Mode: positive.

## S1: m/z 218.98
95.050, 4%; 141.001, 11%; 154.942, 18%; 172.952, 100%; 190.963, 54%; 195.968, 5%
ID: Likely inorganic or metal-containing ion. Estimated probability 0.80. Eluted at 45.3 min.

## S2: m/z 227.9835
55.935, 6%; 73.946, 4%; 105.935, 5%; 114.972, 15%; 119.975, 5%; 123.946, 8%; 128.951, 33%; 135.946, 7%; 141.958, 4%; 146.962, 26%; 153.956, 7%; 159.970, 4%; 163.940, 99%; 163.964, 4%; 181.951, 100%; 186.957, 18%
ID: Likely inorganic or metal-containing ion. Estimated probability 0.80. Eluted at 45.4 min.

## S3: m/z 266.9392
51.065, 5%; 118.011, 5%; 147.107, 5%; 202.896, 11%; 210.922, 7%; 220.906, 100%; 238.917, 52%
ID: Likely inorganic or metal-containing ion. Estimated probability 0.80. Eluted at 45.6 min.

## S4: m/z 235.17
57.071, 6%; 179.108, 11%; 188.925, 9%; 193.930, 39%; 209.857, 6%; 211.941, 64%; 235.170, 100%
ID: Fragments with one fitting formula: 57.071 C4H9+. Eluted at 45.6 min.

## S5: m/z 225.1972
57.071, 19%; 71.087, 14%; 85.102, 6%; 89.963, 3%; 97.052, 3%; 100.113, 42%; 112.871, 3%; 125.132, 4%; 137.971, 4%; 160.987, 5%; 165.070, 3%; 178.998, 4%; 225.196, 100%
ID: Fragments with one fitting formula: 125.132 C9H17+, 100.113 C6H14N+, 85.102 C6H13+, 71.087 C5H11+, 57.071 C4H9+. Eluted at 45.7 min.

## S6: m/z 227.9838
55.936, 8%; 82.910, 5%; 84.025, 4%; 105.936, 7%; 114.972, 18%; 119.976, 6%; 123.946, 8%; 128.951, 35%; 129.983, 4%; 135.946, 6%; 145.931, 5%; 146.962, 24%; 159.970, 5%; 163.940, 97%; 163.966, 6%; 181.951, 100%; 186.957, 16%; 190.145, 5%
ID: Likely inorganic or metal-containing ion. Estimated probability 0.80. Eluted at 45.9 min.

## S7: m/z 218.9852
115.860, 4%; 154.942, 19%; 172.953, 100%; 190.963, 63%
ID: Likely inorganic or metal-containing ion. Estimated probability 0.80. Eluted at 46.0 min.

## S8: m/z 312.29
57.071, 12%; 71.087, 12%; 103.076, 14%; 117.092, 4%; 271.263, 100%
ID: Fragments with one fitting formula: 71.087 C5H11+, 57.071 C4H9+. Eluted at 46.0 min.

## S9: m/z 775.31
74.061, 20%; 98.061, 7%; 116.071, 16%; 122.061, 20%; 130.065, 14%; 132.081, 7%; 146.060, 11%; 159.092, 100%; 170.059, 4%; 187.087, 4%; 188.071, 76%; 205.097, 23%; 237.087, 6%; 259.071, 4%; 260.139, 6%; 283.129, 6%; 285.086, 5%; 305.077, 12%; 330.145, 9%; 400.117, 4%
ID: Fragments with one fitting formula: 116.071 C5H10NO2+, 74.061 C3H8NO+. Eluted at 46.2 min.

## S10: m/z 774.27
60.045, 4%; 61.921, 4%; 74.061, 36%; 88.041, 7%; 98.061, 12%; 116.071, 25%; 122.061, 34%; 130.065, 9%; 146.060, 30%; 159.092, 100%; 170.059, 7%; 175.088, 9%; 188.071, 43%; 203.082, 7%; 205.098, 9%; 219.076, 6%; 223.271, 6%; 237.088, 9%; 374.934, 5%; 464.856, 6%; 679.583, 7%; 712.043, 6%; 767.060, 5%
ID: Fragments with one fitting formula: 116.071 C5H10NO2+, 88.041 C3H6NO2+, 74.061 C3H8NO+. Eluted at 46.2 min.

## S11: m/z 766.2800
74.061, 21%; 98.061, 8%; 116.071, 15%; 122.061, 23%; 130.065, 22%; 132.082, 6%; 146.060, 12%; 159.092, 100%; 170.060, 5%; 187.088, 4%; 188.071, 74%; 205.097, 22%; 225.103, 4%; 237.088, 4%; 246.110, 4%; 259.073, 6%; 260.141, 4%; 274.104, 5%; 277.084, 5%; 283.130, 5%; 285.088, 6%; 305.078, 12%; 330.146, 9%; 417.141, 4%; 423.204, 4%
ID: Fragments with one fitting formula: 116.071 C5H10NO2+, 74.061 C3H8NO+. Eluted at 46.2 min.

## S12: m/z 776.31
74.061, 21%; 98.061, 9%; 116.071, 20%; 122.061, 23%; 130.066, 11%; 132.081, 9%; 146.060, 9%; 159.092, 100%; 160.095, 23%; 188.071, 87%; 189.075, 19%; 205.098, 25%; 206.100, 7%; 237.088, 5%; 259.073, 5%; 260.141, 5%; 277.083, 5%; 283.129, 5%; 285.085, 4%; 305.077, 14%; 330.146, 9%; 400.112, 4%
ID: Fragments with one fitting formula: 116.071 C5H10NO2+, 74.061 C3H8NO+. Eluted at 46.2 min.

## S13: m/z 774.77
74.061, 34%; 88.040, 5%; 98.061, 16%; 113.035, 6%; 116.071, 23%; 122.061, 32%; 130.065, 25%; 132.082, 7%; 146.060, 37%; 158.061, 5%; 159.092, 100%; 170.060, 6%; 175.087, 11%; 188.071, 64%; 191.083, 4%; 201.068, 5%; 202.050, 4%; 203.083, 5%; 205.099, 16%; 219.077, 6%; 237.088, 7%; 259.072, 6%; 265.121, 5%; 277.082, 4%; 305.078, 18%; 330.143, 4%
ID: Fragments with one fitting formula: 116.071 C5H10NO2+, 88.040 C3H6NO2+, 74.061 C3H8NO+. Eluted at 46.2 min.

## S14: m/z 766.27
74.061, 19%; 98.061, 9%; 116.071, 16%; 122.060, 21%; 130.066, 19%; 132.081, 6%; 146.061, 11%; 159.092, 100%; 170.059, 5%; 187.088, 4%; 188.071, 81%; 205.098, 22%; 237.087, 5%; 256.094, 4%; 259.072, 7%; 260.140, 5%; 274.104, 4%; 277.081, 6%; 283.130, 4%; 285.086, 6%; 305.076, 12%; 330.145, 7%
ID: Fragments with one fitting formula: 116.071 C5H10NO2+, 74.061 C3H8NO+. Eluted at 46.2 min.

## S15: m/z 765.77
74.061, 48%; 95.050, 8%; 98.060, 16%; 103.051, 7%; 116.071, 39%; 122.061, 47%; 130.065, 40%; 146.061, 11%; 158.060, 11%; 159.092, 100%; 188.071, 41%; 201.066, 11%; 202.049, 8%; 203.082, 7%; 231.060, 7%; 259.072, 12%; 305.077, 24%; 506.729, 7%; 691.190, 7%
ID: Fragments with one fitting formula: 116.071 C5H10NO2+, 74.061 C3H8NO+. Eluted at 46.2 min.

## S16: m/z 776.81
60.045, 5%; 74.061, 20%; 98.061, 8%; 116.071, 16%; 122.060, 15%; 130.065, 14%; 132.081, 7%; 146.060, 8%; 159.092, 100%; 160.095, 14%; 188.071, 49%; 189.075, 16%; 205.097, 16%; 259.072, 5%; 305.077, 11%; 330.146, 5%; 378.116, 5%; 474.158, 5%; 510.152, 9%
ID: Fragments with one fitting formula: 116.071 C5H10NO2+, 74.061 C3H8NO+. Eluted at 46.2 min.

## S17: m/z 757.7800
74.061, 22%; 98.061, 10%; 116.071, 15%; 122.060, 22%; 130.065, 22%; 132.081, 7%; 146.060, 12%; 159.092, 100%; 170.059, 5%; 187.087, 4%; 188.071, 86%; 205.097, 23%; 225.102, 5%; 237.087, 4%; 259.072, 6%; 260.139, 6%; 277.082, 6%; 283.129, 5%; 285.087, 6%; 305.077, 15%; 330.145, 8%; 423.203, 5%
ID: Fragments with one fitting formula: 116.071 C5H10NO2+, 74.061 C3H8NO+. Eluted at 46.3 min.

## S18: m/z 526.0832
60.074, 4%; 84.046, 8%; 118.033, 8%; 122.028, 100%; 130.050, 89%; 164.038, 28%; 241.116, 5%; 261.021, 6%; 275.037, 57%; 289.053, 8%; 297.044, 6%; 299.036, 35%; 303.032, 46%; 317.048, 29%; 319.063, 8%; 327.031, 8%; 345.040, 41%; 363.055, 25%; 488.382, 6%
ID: Fragments with one fitting formula: 84.046 C4H6NO+. Eluted at 46.3 min.

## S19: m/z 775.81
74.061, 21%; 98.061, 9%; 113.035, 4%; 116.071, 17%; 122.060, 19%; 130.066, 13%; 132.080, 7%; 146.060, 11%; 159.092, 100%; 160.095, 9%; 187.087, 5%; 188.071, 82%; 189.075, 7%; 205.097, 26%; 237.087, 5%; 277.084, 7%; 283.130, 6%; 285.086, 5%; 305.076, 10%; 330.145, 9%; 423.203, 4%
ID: Fragments with one fitting formula: 116.071 C5H10NO2+, 74.061 C3H8NO+. Eluted at 46.3 min.

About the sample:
Species: Streptomyces coelicolor
Instrument: Diones UltiMate 3000
Preparation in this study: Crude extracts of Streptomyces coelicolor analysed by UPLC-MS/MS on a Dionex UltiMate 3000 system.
Dataset: Streptomyces data August 2019
Keywords: Streptomyces
